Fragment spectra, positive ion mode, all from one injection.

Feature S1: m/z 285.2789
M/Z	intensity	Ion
55.0551	219	C4H7+
57.0708	999	C4H9+
69.0707	249	C5H9+
71.0863	690	C5H11+
81.0706	108	C6H9+
83.0863	174	C6H11+
85.1019	332	C6H13+
89.0604	406
95.0862	130	C7H11+
97.1017	138	C7H13+
103.0759	296	C5H11O2+
117.0914	121	C6H13O2+
135.1172	75	C10H15+
285.2790	539	C18H37O2+ (precursor)
Annotation: Likely stearic acid, CCCCCCCCCCCCCCCCCC(=O)O or a close isomer (C18H36O2, [M+H]+). Likely class: Fatty Acyls. Retention 10 s.
Structure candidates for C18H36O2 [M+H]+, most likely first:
stearic acid, CCCCCCCCCCCCCCCCCC(=O)O 0.26
ethyl hexadecanoate, CCCCCCCCCCCCCCCC(=O)OCC 0.06
none of these 0.68

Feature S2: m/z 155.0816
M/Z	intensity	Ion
67.0549	10	C5H7+
70.0659	139	C4H8N+
81.0706	12	C6H9+
82.0658	42	C5H8N+
95.0860	8
98.0606	221	C5H8NO+
99.0921	25	C5H11N2+
127.0869	165	C6H11N2O+
155.0817	999	C7H11N2O2+ (precursor)
Annotation: Likely Cyclo-prolylglycine, O=C1NCC(=O)N2CCCC12 or a close isomer (C7H10N2O2, [M+H]+). Likely class: Carboxylic acids and derivatives. Retention 11 s.
Structure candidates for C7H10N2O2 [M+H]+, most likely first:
Cyclo-prolylglycine, O=C1NCC(=O)N2CCCC12 0.46
none of these 0.54

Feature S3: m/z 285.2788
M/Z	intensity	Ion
55.0551	204	C4H7+
57.0707	999	C4H9+
67.0551	70	C5H7+
69.0707	249	C5H9+
71.0863	634	C5H11+
81.0706	93	C6H9+
83.0862	154	C6H11+
85.1018	341	C6H13+
89.0604	329
95.0861	129	C7H11+
97.1017	109	C7H13+
103.0759	293	C5H11O2+
117.0913	113	C6H13O2+
285.2790	631	C18H37O2+ (precursor)
Annotation: Likely stearic acid, CCCCCCCCCCCCCCCCCC(=O)O or a close isomer (C18H36O2, [M+H]+). Likely class: Fatty Acyls. Retention 15 s.
Structure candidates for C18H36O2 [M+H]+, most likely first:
stearic acid, CCCCCCCCCCCCCCCCCC(=O)O 0.26
ethyl hexadecanoate, CCCCCCCCCCCCCCCC(=O)OCC 0.06
none of these 0.68

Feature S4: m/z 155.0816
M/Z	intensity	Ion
67.0549	10
70.0659	135	C4H8N+
81.0707	14	C6H9+
82.0658	41	C5H8N+
95.0859	22
98.0606	249	C5H8NO+
99.0920	45	C5H11N2+
109.1015	15
127.0869	184	C6H11N2O+
155.0817	999	C7H11N2O2+ (precursor)
Annotation: Likely Cyclo-prolylglycine, O=C1NCC(=O)N2CCCC12 or a close isomer (C7H10N2O2, [M+H]+). Likely class: Carboxylic acids and derivatives. Retention 16 s.
Structure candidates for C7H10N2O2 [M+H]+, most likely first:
Cyclo-prolylglycine, O=C1NCC(=O)N2CCCC12 0.46
none of these 0.54

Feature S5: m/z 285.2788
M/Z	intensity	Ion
55.0551	224	C4H7+
57.0707	999	C4H9+
69.0707	237	C5H9+
71.0863	632	C5H11+
81.0705	91	C6H9+
83.0862	166	C6H11+
85.1019	336	C6H13+
89.0603	356
95.0861	125	C7H11+
97.1016	126	C7H13+
103.0759	313	C5H11O2+
109.1014	76	C8H13+
117.0913	101	C6H13O2+
285.2790	598	C18H37O2+ (precursor)
Annotation: Likely stearic acid, CCCCCCCCCCCCCCCCCC(=O)O or a close isomer (C18H36O2, [M+H]+). Likely class: Fatty Acyls. Retention 20 s.
Structure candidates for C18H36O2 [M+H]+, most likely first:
stearic acid, CCCCCCCCCCCCCCCCCC(=O)O 0.26
ethyl hexadecanoate, CCCCCCCCCCCCCCCC(=O)OCC 0.06
none of these 0.68

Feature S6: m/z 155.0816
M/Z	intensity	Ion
70.0659	130	C4H8N+
81.0705	13	C6H9+
82.0657	30	C5H8N+
95.0859	10
98.0606	244	C5H8NO+
99.0921	28	C5H11N2+
109.1015	8
127.0869	157	C6H11N2O+
155.0816	999	C7H11N2O2+ (precursor)
Annotation: Likely Cyclo-prolylglycine, O=C1NCC(=O)N2CCCC12 or a close isomer (C7H10N2O2, [M+H]+). Likely class: Carboxylic acids and derivatives. Retention 22 s.
Structure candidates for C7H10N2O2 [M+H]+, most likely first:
Cyclo-prolylglycine, O=C1NCC(=O)N2CCCC12 0.46
none of these 0.54

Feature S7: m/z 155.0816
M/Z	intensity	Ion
67.0550	14	C5H7+
70.0659	116	C4H8N+
81.0705	20	C6H9+
82.0657	42	C5H8N+
95.0862	17
98.0606	250	C5H8NO+
99.0925	36	C5H11N2+
109.1013	9
127.0870	156	C6H11N2O+
155.0817	999	C7H11N2O2+ (precursor)
Annotation: Likely Cyclo-prolylglycine, O=C1NCC(=O)N2CCCC12 or a close isomer (C7H10N2O2, [M+H]+). Likely class: Carboxylic acids and derivatives. Retention 27 s.
Structure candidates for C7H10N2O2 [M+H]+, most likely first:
Cyclo-prolylglycine, O=C1NCC(=O)N2CCCC12 0.46
none of these 0.54

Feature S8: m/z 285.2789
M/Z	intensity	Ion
55.0551	212	C4H7+
57.0707	999	C4H9+
69.0707	252	C5H9+
71.0863	679	C5H11+
81.0706	112	C6H9+
83.0862	207	C6H11+
85.1018	352	C6H13+
89.0603	399
95.0861	140	C7H11+
97.1017	125	C7H13+
103.0758	314	C5H11O2+
117.0914	127	C6H13O2+
135.1171	76	C10H15+
285.2791	557	C18H37O2+ (precursor)
Annotation: Likely stearic acid, CCCCCCCCCCCCCCCCCC(=O)O or a close isomer (C18H36O2, [M+H]+). Likely class: Fatty Acyls. Retention 31 s.
Structure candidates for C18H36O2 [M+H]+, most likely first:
stearic acid, CCCCCCCCCCCCCCCCCC(=O)O 0.26
ethyl hexadecanoate, CCCCCCCCCCCCCCCC(=O)OCC 0.06
none of these 0.68

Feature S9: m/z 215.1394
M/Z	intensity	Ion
70.0659	976	C4H8N+
72.0815	513	C4H10N+
116.0710	999	C5H10NO2+
215.1393	300	C10H19N2O3+ (precursor)
Annotation: Likely Valylproline, CC(C)C(N)C(=O)N1CCCC1C(=O)O or a close isomer (C10H18N2O3, [M+H]+). Likely class: Carboxylic acids and derivatives. Retention 40 s.
Structure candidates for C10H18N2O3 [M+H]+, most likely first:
Valylproline, CC(C)C(N)C(=O)N1CCCC1C(=O)O 0.75
none of these 0.25

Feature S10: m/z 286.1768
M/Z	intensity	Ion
70.0659	315	C4H8N+
72.0815	268	C4H10N+
116.0710	999	C5H10NO2+
127.0869	154	C6H11N2O+
143.1181	232	C7H15N2O+
155.0816	62	C7H11N2O2+
171.1129	100	C8H15N2O2+
187.1079	91	C8H15N2O3+
227.1027	43	C10H15N2O4+
Annotation: [M+H]+ of C13H23N3O4; a weak lead is Ala-Val-Pro, CC(N)C(=O)NC(C(=O)N1CCCC1C(=O)O)C(C)C or something close to it. Likely class: Carboxylic acids and derivatives. Retention 41 s.
Structure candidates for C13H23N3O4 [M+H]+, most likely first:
Ala-Val-Pro, CC(N)C(=O)NC(C(=O)N1CCCC1C(=O)O)C(C)C 0.50
Val-Ala-Pro, CC(NC(=O)C(N)C(C)C)C(=O)N1CCCC1C(=O)O 0.04
CC(C)CC(N)C(=O)NCC(=O)N1CCCC1C(=O)O 0.04
none of these 0.42

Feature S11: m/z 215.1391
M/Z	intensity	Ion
70.0659	999	C4H8N+
72.0815	343	C4H10N+
116.0710	717	C5H10NO2+
215.1393	297	C10H19N2O3+ (precursor)
Annotation: Likely Valylproline, CC(C)C(N)C(=O)N1CCCC1C(=O)O or a close isomer (C10H18N2O3, [M+H]+). Likely class: Carboxylic acids and derivatives. Retention 46 s.
Structure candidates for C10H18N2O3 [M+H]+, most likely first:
Valylproline, CC(C)C(N)C(=O)N1CCCC1C(=O)O 0.74
none of these 0.26

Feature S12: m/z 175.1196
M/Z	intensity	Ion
60.0565	735
70.0659	999	C4H8N+
72.0815	388	C4H10N+
112.0874	95	C5H10N3+
116.0710	715	C5H10NO2+ (piece *CCCC(N)C(=O)O)
118.0866	219	C5H12NO2+ (piece *CCCC(N)C(=O)O)
129.1025	257
130.0978	266	C5H12N3O+
157.1086	57	C6H13N4O+
158.0927	244	C6H12N3O2+
175.1193	879	C6H15N4O2+ (precursor)
Annotation: Likely Arginine, NC(N)=NCCCC(N)C(=O)O (C6H14N4O2, [M+H]+). Likely class: Carboxylic acids and derivatives. Retention 47 s.
Structure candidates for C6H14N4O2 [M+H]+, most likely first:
Arginine, NC(N)=NCCCC(N)C(=O)O 0.83
none of these 0.17

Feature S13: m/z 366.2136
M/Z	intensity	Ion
70.0659	209	C4H8N+
86.0971	153	C5H12N+
110.0717	985	C5H8N3+
116.0708	77	C5H10NO2+
150.0584	79
166.0617	270	C7H8N3O2+
178.1340	272	C10H16N3+
223.1558	536	C11H19N4O+
229.1551	138	C11H21N2O3+
234.1243	176	C12H16N3O2+
235.1192	159	C11H15N4O2+
251.1505	999	C12H19N4O2+
330.1935	95	C17H24N5O2+
366.2128	133	C17H28N5O4+ (precursor)
Annotation: Ion C17H28N5O4+, likely [M+H]+ of C17H27N5O4; structure open. Likely class: Carboxylic acids and derivatives. Retention 48 s.
Structure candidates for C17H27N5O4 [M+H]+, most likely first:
CCC(C)C(NC(=O)C(N)Cc1cnc[nH]1)C(=O)N1CCCC1C(=O)O 0.17
CC(C)CC(NC(=O)C(N)Cc1cnc[nH]1)C(=O)N1CCCC1C(=O)O 0.16
none of these 0.67

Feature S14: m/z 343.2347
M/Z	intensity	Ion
70.0659	370	C4H8N+
72.0815	66	C4H10N+
84.0815	182	C5H10N+
116.0710	154	C5H10NO2+
127.0869	265	C6H11N2O+
129.1025	999	C6H13N2O+
142.9483	64
147.0767	55	C5H11N2O3+
155.0817	124	C7H11N2O2+
183.1494	81	C10H19N2O+
215.1396	56	C10H19N2O3+
228.1709	160	C11H22N3O2+
244.1295	137	C10H18N3O4+
343.2351	81	C16H31N4O4+ (precursor)
Annotation: [M+H]+ of C16H30N4O4; a weak lead is Lys-Val-Pro, CC(C)C(NC(=O)C(N)CCCCN)C(=O)N1CCCC1C(=O)O or something close to it. Likely class: Carboxylic acids and derivatives. Retention 48 s.
Structure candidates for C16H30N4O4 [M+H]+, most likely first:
Lys-Val-Pro, CC(C)C(NC(=O)C(N)CCCCN)C(=O)N1CCCC1C(=O)O 0.69
none of these 0.31

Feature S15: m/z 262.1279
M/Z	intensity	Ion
72.0816	807	C4H10N+
84.0815	321	C5H10N+
86.0971	211	C5H12N+
87.1004	132
97.0290	157	C5H5O2+
118.0867	410	C5H12NO2+
127.0394	147	C6H7O3+
129.1026	601
130.0866	248	C6H12NO2+
196.0972	150	C10H14NO3+
198.1130	326	C10H16NO3+
216.1234	999	C10H18NO4+
244.1178	758	C11H18NO5+
262.1284	772	C11H20NO6+ (precursor)
Annotation: Ion C11H20NO6+, likely [M+H]+ of C11H19NO6; structure open. A better scan would help confirm this. Retention 49 s.

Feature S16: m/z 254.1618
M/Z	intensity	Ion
70.0659	39	C4H8N+
98.0606	27
125.0712	34	C6H9N2O+
166.1341	35	C9H16N3+
167.1181	105	C9H15N2O+
194.1291	330	C10H16N3O+
195.1131	819	C10H15N2O2+
220.1082	28
237.1349	66	C11H17N4O2+
254.1614	999	C11H20N5O2+ (precursor)
Annotation: [M+H]+ of C11H19N5O2; a weak lead is Verpacamide A, NC(N)=NCCCC1NC(=O)C2CCCN2C1=O or something close to it. Likely class: Carboxylic acids and derivatives. Retention 51 s.
Structure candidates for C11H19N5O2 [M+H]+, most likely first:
Verpacamide A, NC(N)=NCCCC1NC(=O)C2CCCN2C1=O 0.60
none of these 0.40

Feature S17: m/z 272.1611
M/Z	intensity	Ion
70.0659	930	C4H8N+
72.0816	128	C4H10N+
86.0972	62	C5H12N+
112.1125	44	C7H14N+
116.0711	213	C5H10NO2+
127.0869	999	C6H11N2O+
129.1025	50	C6H13N2O+
155.0818	443	C7H11N2O2+
159.0768	35
169.1339	31
173.0924	129	C7H13N2O3+
215.1394	193	C10H19N2O3+
255.1337	45	C12H19N2O4+
272.1606	98	C12H22N3O4+ (precursor)
Annotation: [M+H]+ of C12H21N3O4; a weak lead is Gly-Pro-Val, CC(C)C(NC(=O)C1CCCN1C(=O)CN)C(=O)O or something close to it. Likely class: Polypeptides. Retention 53 s.
Structure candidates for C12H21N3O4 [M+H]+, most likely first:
Gly-Pro-Val, CC(C)C(NC(=O)C1CCCN1C(=O)CN)C(=O)O 0.58
none of these 0.42

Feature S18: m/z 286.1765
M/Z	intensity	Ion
70.0659	442	C4H8N+
72.0815	245	C4H10N+
86.0971	54	C5H12N+
116.0710	999	C5H10NO2+
127.0869	215	C6H11N2O+
143.1181	373	C7H15N2O+
155.0817	103	C7H11N2O2+
171.1130	91	C8H15N2O2+
173.0923	33
183.1495	32
229.1549	37
Annotation: [M+H]+ of C13H23N3O4; a weak lead is Ala-Val-Pro, CC(N)C(=O)NC(C(=O)N1CCCC1C(=O)O)C(C)C or something close to it. Likely class: Carboxylic acids and derivatives. Retention 59 s.
Structure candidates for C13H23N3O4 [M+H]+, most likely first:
Ala-Val-Pro, CC(N)C(=O)NC(C(=O)N1CCCC1C(=O)O)C(C)C 0.51
Val-Ala-Pro, CC(NC(=O)C(N)C(C)C)C(=O)N1CCCC1C(=O)O 0.04
CC(C)CC(N)C(=O)NCC(=O)N1CCCC1C(=O)O 0.04
none of these 0.41

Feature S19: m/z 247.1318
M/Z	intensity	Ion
56.0503	309	C3H6N+
70.0659	201	C4H8N+
72.0815	297	C4H10N+
86.0971	999	C5H12N+
88.0399	372	C3H6NO2+
104.0533	565
116.0710	931	C5H10NO2+
118.0866	173	C5H12NO2+
132.1021	605	C6H14NO2+
141.1024	248	C7H13N2O+
166.0864	225	C9H12NO2+
183.1131	146	C9H15N2O2+
201.1236	687	C9H17N2O3+
212.0919	161	C10H14NO4+
Annotation: [M+H]+ of C10H18N2O5; a weak lead is aspartylleucine, CC(C)CC(NC(=O)C(N)CC(=O)O)C(=O)O or something close to it. Likely class: Carboxylic acids and derivatives. Retention 63 s.

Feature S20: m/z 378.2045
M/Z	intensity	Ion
70.0659	239	C4H8N+
72.0816	306	C4H10N+
86.0971	73	C5H12N+
95.0610	154	C5H7N2+
116.0711	999	C5H10NO2+
120.0813	38
122.0716	225	C6H8N3+
136.0759	913	C8H10NO+
150.0671	36
217.1262	41
235.1420	483
263.1456	244
294.1533	73
342.1740	75
Annotation: [M+H]+ of C19H27N3O5; a weak lead is Tyr-Val-Pro, CC(C)C(NC(=O)C(N)Cc1ccc(O)cc1)C(=O)N1CCCC1C(=O)O or something close to it. Likely class: Carboxylic acids and derivatives. A better scan would help confirm this. Retention 63 s.
Structure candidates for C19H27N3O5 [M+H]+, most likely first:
Val-Tyr-Pro, CC(C)C(N)C(=O)NC(Cc1ccc(O)cc1)C(=O)N1CCCC1C(=O)O 0.22
Tyr-Val-Pro, CC(C)C(NC(=O)C(N)Cc1ccc(O)cc1)C(=O)N1CCCC1C(=O)O 0.16
none of these 0.62

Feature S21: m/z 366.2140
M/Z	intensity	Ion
70.0659	220	C4H8N+
86.0971	88	C5H12N+
110.0717	939	C5H8N3+
116.0710	102	C5H10NO2+
136.0759	96	C8H10NO+
138.0664	97	C6H8N3O+
166.0615	48	C7H8N3O2+
178.1341	318	C10H16N3+
203.1029	183	C8H15N2O4+
206.1291	72	C11H16N3O+
223.1556	925	C11H19N4O+
229.1550	54	C11H21N2O3+
251.1505	999	C12H19N4O2+
366.2144	63	C17H28N5O4+ (precursor)
Annotation: Ion C17H28N5O4+, likely [M+H]+ of C17H27N5O4; structure open. Likely class: Carboxylic acids and derivatives. Retention 65 s.
Structure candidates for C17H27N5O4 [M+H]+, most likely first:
CCC(C)C(NC(=O)C(N)Cc1cnc[nH]1)C(=O)N1CCCC1C(=O)O 0.17
CC(C)CC(NC(=O)C(N)Cc1cnc[nH]1)C(=O)N1CCCC1C(=O)O 0.16
none of these 0.67

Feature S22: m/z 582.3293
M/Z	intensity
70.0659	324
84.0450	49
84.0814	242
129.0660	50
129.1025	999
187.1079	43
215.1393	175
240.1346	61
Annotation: By mass alone: 129.1025 C6H13N2O+, 129.0660 C5H9N2O2+, 84.0814 C5H10N+. Often a marker: 84.0814 (lysine or pipecolate immonium); isomers are possible. Retention 66 s.

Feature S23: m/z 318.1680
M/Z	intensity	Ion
70.0659	124	C4H8N+
84.0450	247	C4H6NO+
86.0971	999	C5H12N+
96.0449	142	C5H6NO+
102.0554	356	C4H8NO2+
116.0710	266	C5H10NO2+
124.0396	265	C6H6NO2+
132.1021	624	C6H14NO2+
141.0660	957	C6H9N2O2+
143.1180	113	C7H15N2O+
159.0766	930	C6H11N2O3+
173.1287	185	C8H17N2O2+
187.0715	587	C7H11N2O4+
201.1236	142	C9H17N2O3+
Annotation: [M+H]+ of C13H23N3O6; a weak lead is Gly-Glu-Leu, CC(C)CC(NC(=O)C(CCC(=O)O)NC(=O)CN)C(=O)O or something close to it. Likely class: Carboxylic acids and derivatives. Retention 67 s.
Structure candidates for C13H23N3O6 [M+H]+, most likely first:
Gly-Glu-Leu, CC(C)CC(NC(=O)C(CCC(=O)O)NC(=O)CN)C(=O)O 0.33
Gly-Glu-Ile, CCC(C)C(NC(=O)C(CCC(=O)O)NC(=O)CN)C(=O)O 0.09
none of these 0.58

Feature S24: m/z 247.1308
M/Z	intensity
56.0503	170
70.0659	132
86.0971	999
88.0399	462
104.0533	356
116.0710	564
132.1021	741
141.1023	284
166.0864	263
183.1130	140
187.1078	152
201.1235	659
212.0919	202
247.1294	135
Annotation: By mass alone: 141.1023 C7H13N2O+, 132.1021 C6H14NO2+, 116.0710 C5H10NO2+, 88.0399 C3H6NO2+, 86.0971 C5H12N+, 70.0659 C4H8N+. Often a marker: 86.0971 (leucine or isoleucine immonium); isomers are possible. Retention 68 s.

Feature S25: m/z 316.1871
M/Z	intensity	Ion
60.0452	36
70.0659	372	C4H8N+
72.0815	31
86.0971	314	C5H12N+
87.0559	43	C3H7N2O+
116.0710	999	C5H10NO2+
157.0973	43	C7H13N2O2+
173.1287	500	C8H17N2O2+
185.0923	51	C8H13N2O3+
199.1807	40
201.1236	98	C9H17N2O3+
203.1021	40	C8H15N2O4+
316.1894	40	C14H26N3O5+ (precursor)
Annotation: [M+H]+ of C14H25N3O5; a weak lead is Ser-Leu-Pro, CC(C)CC(NC(=O)C(N)CO)C(=O)N1CCCC1C(=O)O or something close to it. Likely class: Carboxylic acids and derivatives. Retention 70 s.
Structure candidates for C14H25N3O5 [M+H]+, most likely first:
Ser-Ile-Pro, CCC(C)C(NC(=O)C(N)CO)C(=O)N1CCCC1C(=O)O 0.17
Ser-Leu-Pro, CC(C)CC(NC(=O)C(N)CO)C(=O)N1CCCC1C(=O)O 0.05
Ile-Ser-Pro, CCC(C)C(N)C(=O)NC(CO)C(=O)N1CCCC1C(=O)O 0.05
none of these 0.73

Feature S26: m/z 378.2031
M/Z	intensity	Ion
70.0659	212	C4H8N+
72.0815	340	C4H10N+
86.0971	31
116.0710	999	C5H10NO2+
122.0716	43	C6H8N3+
136.0759	960	C8H10NO+
235.1438	532	C13H19N2O2+
263.1382	138
279.1342	37
294.1528	49
342.1742	50
Annotation: [M+H]+ of C19H27N3O5; a weak lead is Tyr-Val-Pro, CC(C)C(NC(=O)C(N)Cc1ccc(O)cc1)C(=O)N1CCCC1C(=O)O or something close to it. Likely class: Carboxylic acids and derivatives. Retention 71 s.
Structure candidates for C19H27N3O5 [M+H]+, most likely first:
Val-Tyr-Pro, CC(C)C(N)C(=O)NC(Cc1ccc(O)cc1)C(=O)N1CCCC1C(=O)O 0.27
Tyr-Val-Pro, CC(C)C(NC(=O)C(N)Cc1ccc(O)cc1)C(=O)N1CCCC1C(=O)O 0.20
none of these 0.53

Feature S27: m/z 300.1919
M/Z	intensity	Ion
70.0659	601	C4H8N+
86.0971	432	C5H12N+
116.0710	999	C5H10NO2+
132.1022	32
141.1024	172	C7H13N2O+
157.1337	341	C8H17N2O+
169.0973	148	C8H13N2O2+
185.1286	96	C9H17N2O2+
187.1078	35
229.1548	59	C11H21N2O3+
300.1921	53	C14H26N3O4+ (precursor)
Annotation: [M+H]+ of C14H25N3O4; a weak lead is Ala-Ile-Pro, CCC(C)C(NC(=O)C(C)N)C(=O)N1CCCC1C(=O)O or something close to it. Likely class: Carboxylic acids and derivatives. Retention 73 s.
Structure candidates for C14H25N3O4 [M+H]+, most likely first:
Ala-Ile-Pro, CCC(C)C(NC(=O)C(C)N)C(=O)N1CCCC1C(=O)O 0.50
Ala-Leu-Pro, CC(C)CC(NC(=O)C(C)N)C(=O)N1CCCC1C(=O)O 0.04
Leu-Ala-Pro, CC(C)CC(N)C(=O)NC(C)C(=O)N1CCCC1C(=O)O 0.03
none of these 0.43

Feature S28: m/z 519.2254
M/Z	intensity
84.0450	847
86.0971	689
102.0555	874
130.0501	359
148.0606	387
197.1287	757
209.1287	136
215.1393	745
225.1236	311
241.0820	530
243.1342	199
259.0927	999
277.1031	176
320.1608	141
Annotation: By mass alone: 148.0606 C5H10NO4+, 130.0501 C5H8NO3+, 102.0555 C4H8NO2+, 86.0971 C5H12N+, 84.0450 C4H6NO+. Often a marker: 86.0971 (leucine or isoleucine immonium), 84.0450 (glutamate or glutamine fragment); isomers are possible. Retention 74 s.

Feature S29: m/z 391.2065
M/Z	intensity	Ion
70.0659	209	C4H8N+
86.0971	181	C5H12N+
116.0710	385	C5H10NO2+
120.0811	117	C8H10N+
129.1025	149	C6H13N2O+
164.1072	233	C10H14NO+
212.1283	168	C11H18NO3+
229.1548	198	C11H21N2O3+
230.1389	745	C11H20NO4+
255.1705	144	C13H23N2O3+
307.1655	999	C16H23N2O4+
337.1762	138	C17H25N2O5+
355.1868	783	C17H27N2O6+
373.1971	182	C17H29N2O7+
Annotation: Best ion formula, uncertain: C17H31N2O8+. A better scan would help confirm this. Retention 75 s.

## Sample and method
Organism: Bacteroides vulgatus
Instrument: Q Exactive
Preparation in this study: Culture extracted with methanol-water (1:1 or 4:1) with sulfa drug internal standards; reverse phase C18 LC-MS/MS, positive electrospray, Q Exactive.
Sample: extract: methanol-water 4:1; treatment: chemical mixture added; strain: ATCC 8482; time: 24 h; method: C18 reverse phase, positive ESI, Q Exactive
Dataset: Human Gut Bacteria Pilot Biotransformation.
